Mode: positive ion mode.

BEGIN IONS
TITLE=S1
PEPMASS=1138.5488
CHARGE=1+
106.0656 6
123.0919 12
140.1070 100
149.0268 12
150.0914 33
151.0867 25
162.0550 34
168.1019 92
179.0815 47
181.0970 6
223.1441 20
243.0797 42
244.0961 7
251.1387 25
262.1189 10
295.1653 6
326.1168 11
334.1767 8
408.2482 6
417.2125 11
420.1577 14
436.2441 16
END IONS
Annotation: Fragments with one fitting formula: 151.0867 C8H11N2O+, 150.0914 C9H12NO+, 140.1070 C8H14NO+, 123.0919 C7H11N2+, 106.0656 C7H8N+. Formula: undetermined. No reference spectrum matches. RT 520 s.

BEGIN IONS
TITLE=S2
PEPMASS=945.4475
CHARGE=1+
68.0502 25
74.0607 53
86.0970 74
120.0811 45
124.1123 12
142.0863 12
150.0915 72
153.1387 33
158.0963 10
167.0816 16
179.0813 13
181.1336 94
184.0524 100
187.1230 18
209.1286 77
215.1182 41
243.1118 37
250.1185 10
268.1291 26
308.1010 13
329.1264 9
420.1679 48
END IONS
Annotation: Fragments with one fitting formula: 167.0816 C8H11N2O2+, 153.1387 C9H17N2+, 150.0915 C9H12NO+, 142.0863 C7H12NO2+, 124.1123 C8H14N+, 120.0811 C8H10N+, 86.0970 C5H12N+, 74.0607 C3H8NO+. Often a marker: 120.0811 (phenylalanine immonium), 86.0970 (leucine or isoleucine immonium); isomers are possible. Formula: undetermined. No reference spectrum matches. RT 523 s.

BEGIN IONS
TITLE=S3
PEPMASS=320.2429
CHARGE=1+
57.0706 12 C4H9+
74.0970 100 C4H12N+
105.0704 10 C8H9+
END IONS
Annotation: Ion formula probably C16H34NO5+. RT 512 s.

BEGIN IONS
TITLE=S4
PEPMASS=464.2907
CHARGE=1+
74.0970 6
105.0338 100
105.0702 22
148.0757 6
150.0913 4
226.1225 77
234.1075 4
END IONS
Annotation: Fragments with one fitting formula: 148.0757 C9H10NO+, 105.0702 C8H9+, 74.0970 C4H12N+. Formula: undetermined. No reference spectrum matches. RT 514 s.

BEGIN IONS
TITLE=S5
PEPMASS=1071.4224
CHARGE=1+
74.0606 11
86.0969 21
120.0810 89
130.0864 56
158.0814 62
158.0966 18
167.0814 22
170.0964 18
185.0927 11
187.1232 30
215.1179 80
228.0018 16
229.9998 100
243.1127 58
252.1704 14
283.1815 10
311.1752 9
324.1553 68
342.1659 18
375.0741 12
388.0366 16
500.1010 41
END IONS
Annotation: Fragments with one fitting formula: 170.0964 C12H12N+, 167.0814 C8H11N2O2+, 158.0966 C11H12N+, 158.0814 C7H12NO3+, 130.0864 C6H12NO2+, 120.0810 C8H10N+, 86.0969 C5H12N+, 74.0606 C3H8NO+. Often a marker: 120.0810 (phenylalanine immonium), 86.0969 (leucine or isoleucine immonium); isomers are possible. Formula: undetermined. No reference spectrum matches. RT 527 s.

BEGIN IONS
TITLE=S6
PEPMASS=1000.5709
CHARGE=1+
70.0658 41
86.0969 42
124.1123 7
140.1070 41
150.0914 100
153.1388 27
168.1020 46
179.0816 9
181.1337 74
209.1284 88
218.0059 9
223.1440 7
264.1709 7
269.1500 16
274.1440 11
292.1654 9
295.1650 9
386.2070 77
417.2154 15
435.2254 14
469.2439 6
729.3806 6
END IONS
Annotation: Fragments with one fitting formula: 153.1388 C9H17N2+, 150.0914 C9H12NO+, 140.1070 C8H14NO+, 124.1123 C8H14N+, 86.0969 C5H12N+, 70.0658 C4H8N+. Often a marker: 86.0969 (leucine or isoleucine immonium), 70.0658 (proline immonium); isomers are possible. Formula: undetermined. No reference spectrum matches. RT 515 s.

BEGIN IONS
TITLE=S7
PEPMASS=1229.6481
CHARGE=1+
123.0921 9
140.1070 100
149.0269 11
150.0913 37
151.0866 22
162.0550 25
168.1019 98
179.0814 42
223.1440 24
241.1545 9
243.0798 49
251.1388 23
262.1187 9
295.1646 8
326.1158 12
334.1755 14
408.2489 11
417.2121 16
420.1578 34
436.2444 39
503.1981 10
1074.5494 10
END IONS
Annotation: Fragments with one fitting formula: 151.0866 C8H11N2O+, 150.0913 C9H12NO+, 140.1070 C8H14NO+, 123.0921 C7H11N2+. Formula: undetermined. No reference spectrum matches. RT 521 s.

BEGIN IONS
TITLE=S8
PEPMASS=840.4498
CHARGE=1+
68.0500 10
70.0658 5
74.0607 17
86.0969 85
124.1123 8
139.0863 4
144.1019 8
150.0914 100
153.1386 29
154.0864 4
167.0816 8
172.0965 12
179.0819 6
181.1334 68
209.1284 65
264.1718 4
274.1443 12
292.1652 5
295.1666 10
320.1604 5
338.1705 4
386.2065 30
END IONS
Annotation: Fragments with one fitting formula: 167.0816 C8H11N2O2+, 153.1386 C9H17N2+, 150.0914 C9H12NO+, 144.1019 C7H14NO2+, 124.1123 C8H14N+, 86.0969 C5H12N+, 74.0607 C3H8NO+, 68.0500 C4H6N+. Often a marker: 86.0969 (leucine or isoleucine immonium); isomers are possible. Formula: undetermined. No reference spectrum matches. RT 511 s.

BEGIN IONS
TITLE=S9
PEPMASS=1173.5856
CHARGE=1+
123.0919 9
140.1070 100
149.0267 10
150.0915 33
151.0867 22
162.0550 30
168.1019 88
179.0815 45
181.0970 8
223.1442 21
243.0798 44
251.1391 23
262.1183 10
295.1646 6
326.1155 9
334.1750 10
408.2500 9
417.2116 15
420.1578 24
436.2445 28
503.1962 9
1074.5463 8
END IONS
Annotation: Fragments with one fitting formula: 151.0867 C8H11N2O+, 150.0915 C9H12NO+, 140.1070 C8H14NO+, 123.0919 C7H11N2+. Formula: undetermined. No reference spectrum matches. RT 522 s.

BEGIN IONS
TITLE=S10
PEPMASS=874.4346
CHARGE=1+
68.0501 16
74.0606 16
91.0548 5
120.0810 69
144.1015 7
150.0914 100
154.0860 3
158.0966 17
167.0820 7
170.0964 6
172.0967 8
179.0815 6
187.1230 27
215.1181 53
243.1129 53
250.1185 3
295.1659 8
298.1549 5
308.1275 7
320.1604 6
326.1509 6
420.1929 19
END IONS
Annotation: Fragments with one fitting formula: 170.0964 C12H12N+, 167.0820 C8H11N2O2+, 158.0966 C11H12N+, 150.0914 C9H12NO+, 120.0810 C8H10N+, 91.0548 C7H7+, 74.0606 C3H8NO+, 68.0501 C4H6N+. Often a marker: 120.0810 (phenylalanine immonium); isomers are possible. Formula: undetermined. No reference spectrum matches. RT 519 s.

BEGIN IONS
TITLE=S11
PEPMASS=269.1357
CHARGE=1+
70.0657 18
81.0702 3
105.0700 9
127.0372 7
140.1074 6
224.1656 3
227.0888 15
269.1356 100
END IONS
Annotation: Losses from the precursor: C3H6 to 227.0888. Fragments with one fitting formula: 105.0700 C8H9+, 81.0702 C6H9+, 70.0657 C4H8N+. Often a marker: 70.0657 (proline immonium); isomers are possible. Formula: undetermined. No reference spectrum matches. RT 512 s.

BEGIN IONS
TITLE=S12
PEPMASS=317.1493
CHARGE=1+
134.0602 5 C8H8NO+
152.0706 8 C8H10NO2+
188.1068 3
201.1396 4
229.1335 100 C14H17N2O+
243.1492 4
255.1490 9 C16H19N2O+
257.1283 49 C15H17N2O2+
271.1440 35 C16H19N2O2+
289.1545 38 C16H21N2O3+
299.1394 14 C17H19N2O3+
END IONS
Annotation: Likely formula C17H20N2O4 ([M+H]+, ion C17H21N2O4+). Class: Tetrapyrroles and derivatives. RT 509 s.
Possible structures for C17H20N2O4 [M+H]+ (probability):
- CCC1=C(C)C(=O)NC1=Cc1[nH]c(C=O)c(CCC(=O)O)c1C (in silico), p=0.11
- CCC1=C(C)C(=Cc2[nH]c(C=O)c(CCC(=O)O)c2C)NC1=O (in silico), p=0.05
- other, p=0.84

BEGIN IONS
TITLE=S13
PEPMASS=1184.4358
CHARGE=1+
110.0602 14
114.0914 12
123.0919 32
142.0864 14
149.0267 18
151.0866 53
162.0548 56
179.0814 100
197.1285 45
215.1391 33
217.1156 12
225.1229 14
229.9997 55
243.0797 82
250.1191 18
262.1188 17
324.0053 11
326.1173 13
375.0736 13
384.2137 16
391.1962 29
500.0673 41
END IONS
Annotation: Fragments with one fitting formula: 151.0866 C8H11N2O+, 142.0864 C7H12NO2+, 123.0919 C7H11N2+, 114.0914 C6H12NO+, 110.0602 C6H8NO+. Formula: undetermined. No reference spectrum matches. RT 506 s.

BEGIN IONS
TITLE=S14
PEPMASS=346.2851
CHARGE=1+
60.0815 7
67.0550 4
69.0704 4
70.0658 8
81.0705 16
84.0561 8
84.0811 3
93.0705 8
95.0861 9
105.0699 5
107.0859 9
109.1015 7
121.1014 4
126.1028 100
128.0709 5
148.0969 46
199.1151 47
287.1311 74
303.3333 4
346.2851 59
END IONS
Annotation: Fragments with one fitting formula: 128.0709 C6H10NO2+, 126.1028 C6H12N3+, 109.1015 C8H13+, 107.0859 C8H11+, 105.0699 C8H9+, 95.0861 C7H11+, 93.0705 C7H9+, 84.0561 C3H6N3+, 81.0705 C6H9+. Formula: undetermined. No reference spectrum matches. RT 518 s.

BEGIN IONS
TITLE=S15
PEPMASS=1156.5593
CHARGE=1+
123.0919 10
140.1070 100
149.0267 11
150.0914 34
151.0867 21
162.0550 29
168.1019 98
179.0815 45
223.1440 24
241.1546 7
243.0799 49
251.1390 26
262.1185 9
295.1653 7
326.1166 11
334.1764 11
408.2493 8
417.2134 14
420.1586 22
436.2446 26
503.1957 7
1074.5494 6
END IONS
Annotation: Fragments with one fitting formula: 151.0867 C8H11N2O+, 150.0914 C9H12NO+, 140.1070 C8H14NO+, 123.0919 C7H11N2+. Formula: undetermined. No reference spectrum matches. RT 523 s.

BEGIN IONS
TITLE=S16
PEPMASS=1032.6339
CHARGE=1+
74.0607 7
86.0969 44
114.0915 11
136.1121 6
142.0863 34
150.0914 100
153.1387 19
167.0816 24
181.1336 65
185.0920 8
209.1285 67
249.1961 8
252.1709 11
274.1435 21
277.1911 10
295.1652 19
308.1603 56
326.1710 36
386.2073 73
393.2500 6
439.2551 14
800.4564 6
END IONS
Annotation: Fragments with one fitting formula: 167.0816 C8H11N2O2+, 153.1387 C9H17N2+, 150.0914 C9H12NO+, 142.0863 C7H12NO2+, 136.1121 C9H14N+, 114.0915 C6H12NO+, 86.0969 C5H12N+, 74.0607 C3H8NO+. Often a marker: 86.0969 (leucine or isoleucine immonium); isomers are possible. Formula: undetermined. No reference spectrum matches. RT 527 s.

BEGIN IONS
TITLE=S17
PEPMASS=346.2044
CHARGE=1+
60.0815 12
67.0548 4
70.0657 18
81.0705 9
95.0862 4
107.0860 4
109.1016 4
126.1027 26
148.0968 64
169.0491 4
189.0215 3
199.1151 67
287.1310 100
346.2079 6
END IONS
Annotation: Losses from the precursor: C3H9N to 287.1310. Tentative formulas, best first: C17H32NO4S+ 0.83. Top candidate: [M+H]+ of C17H31NO4S. Assuming C17H32NO4S+: assigned ions: 287.1310 C14H23O4S+, 199.1151 C11H19OS+, 148.0968 C6H14NO3+, 107.0860 C8H11+, 95.0862 C7H11+, 81.0705 C6H9+, 70.0657 C4H8N+, 67.0548 C5H7+, 60.0815 C3H10N+. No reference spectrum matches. RT 513 s.

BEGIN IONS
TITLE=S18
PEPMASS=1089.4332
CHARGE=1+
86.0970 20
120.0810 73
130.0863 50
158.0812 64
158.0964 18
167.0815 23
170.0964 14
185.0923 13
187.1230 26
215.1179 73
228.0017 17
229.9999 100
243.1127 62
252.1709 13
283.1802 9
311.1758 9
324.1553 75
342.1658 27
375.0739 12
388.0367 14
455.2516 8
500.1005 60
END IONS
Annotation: Fragments with one fitting formula: 170.0964 C12H12N+, 167.0815 C8H11N2O2+, 158.0964 C11H12N+, 158.0812 C7H12NO3+, 130.0863 C6H12NO2+, 120.0810 C8H10N+, 86.0970 C5H12N+. Often a marker: 120.0810 (phenylalanine immonium), 86.0970 (leucine or isoleucine immonium); isomers are possible. Formula: undetermined. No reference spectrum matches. RT 526 s.

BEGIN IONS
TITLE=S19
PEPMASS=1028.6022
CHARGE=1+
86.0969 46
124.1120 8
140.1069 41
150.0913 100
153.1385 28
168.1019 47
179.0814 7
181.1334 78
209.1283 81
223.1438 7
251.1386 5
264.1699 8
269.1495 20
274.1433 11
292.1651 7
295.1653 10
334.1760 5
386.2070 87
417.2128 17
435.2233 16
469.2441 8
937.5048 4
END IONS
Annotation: Fragments with one fitting formula: 153.1385 C9H17N2+, 150.0913 C9H12NO+, 140.1069 C8H14NO+, 124.1120 C8H14N+, 86.0969 C5H12N+. Often a marker: 86.0969 (leucine or isoleucine immonium); isomers are possible. Formula: undetermined. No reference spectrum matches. RT 512 s.

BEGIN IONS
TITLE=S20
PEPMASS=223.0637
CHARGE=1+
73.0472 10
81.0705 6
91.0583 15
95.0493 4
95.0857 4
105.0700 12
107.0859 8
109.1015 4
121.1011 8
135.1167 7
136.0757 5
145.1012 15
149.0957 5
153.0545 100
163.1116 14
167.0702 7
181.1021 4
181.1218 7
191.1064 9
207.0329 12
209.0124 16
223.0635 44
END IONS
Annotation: Fragments with one fitting formula: 136.0757 C8H10NO+, 107.0859 C8H11+, 105.0700 C8H9+, 81.0705 C6H9+. Formula: undetermined. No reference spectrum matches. RT 518 s.

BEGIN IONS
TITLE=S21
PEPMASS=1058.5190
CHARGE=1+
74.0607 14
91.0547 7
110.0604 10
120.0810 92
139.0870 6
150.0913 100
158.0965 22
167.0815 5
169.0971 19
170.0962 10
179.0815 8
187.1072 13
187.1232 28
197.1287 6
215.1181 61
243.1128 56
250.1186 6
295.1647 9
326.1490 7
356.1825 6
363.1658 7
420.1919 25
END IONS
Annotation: Fragments with one fitting formula: 167.0815 C8H11N2O2+, 158.0965 C11H12N+, 150.0913 C9H12NO+, 139.0870 C7H11N2O+, 120.0810 C8H10N+, 110.0604 C6H8NO+, 91.0547 C7H7+, 74.0607 C3H8NO+. Often a marker: 120.0810 (phenylalanine immonium); isomers are possible. Formula: undetermined. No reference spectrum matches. RT 511 s.

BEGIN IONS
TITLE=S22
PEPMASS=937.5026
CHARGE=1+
68.0501 13 C4H6N+
70.0657 53 C4H8N+
86.0969 63 C5H12N+
124.1122 10 C8H14N+
140.1069 45 C8H14NO+
150.0913 100 C9H12NO+
153.1385 33 C9H17N2+
168.1018 44 C9H14NO2+
179.0814 8 C9H11N2O2+
181.1334 83 C10H17N2O+
209.1283 77 C11H17N2O2+
223.1439 7 C12H19N2O2+
251.1388 5 C13H19N2O3+
264.1704 7
269.1492 13 C11H19N5O3+•
274.1434 11 C14H18N4O2+•
292.1651 7
295.1650 8
334.1756 4
386.2068 35
417.2129 11 C20H33O9+
435.2240 4
END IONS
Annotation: Ion formula probably C47H69N8O12+. RT 514 s.

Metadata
Organism: Rivularia sp.
Acquired on: Q Exactive HF
Run details: material: cyanobacterial biofilm crude extract
Study: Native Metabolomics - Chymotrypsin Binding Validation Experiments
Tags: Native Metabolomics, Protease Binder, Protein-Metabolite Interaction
